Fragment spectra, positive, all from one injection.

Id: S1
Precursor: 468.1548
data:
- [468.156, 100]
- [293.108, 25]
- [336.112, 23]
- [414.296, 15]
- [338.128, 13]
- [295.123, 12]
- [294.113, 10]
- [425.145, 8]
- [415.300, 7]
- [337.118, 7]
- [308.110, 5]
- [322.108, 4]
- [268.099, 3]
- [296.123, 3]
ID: Best ion formula, uncertain: C27H22N3O5+. Class: Indoles and derivatives. Estimated probability 0.68. It comes off at 1034 s.
Candidates for C27H21N3O5 [M+H]+, with the chance of each: COC(=O)C1(O)CC2OC1(C)n1c3ccccc3c3c4c(c5c6ccccc6n2c5c31)C(O)=NC4 (0.47); not listed (0.53)
Peaks: 295.123: C21H15N2+; 322.108: C19H16NO4+; 336.112: C22H14N3O+; 338.128: C22H16N3O+; 425.145: C26H21N2O4+; 468.156: C27H22N3O5+ precursor

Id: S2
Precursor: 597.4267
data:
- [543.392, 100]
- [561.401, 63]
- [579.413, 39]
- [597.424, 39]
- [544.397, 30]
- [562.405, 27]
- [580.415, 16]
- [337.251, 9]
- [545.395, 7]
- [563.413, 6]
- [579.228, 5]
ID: Ion C36H57N2O5+, likely [M+H]+ of C36H56N2O5; structure open. Estimated probability 0.89. It comes off at 1030 s.
Peaks: 337.251: C24H33O+; 543.392: C36H51N2O2+; 561.401: C36H53N2O3+; 579.413: C36H55N2O4+; 597.424: C36H57N2O5+ precursor

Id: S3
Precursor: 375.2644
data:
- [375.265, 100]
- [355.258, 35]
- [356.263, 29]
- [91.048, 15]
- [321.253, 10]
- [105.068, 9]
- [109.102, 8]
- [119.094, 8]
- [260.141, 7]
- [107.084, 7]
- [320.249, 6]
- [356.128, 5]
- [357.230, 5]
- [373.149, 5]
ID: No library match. No formula scored well. Mass differences fit HF to 355.258. Low-mass fragments fit 109.102 C8H13+. It comes off at 1033 s.

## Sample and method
Organism: Streptomyces fradiae
MS platform: micrOTOF-Q II
Extract: ethyl acetate
Material: bacterial culture extract
Medium: A1 liquid medium
Method: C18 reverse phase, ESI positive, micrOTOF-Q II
Insecticidal activity class: A
Data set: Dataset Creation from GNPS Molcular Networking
Keywords: Marine, Bacteria
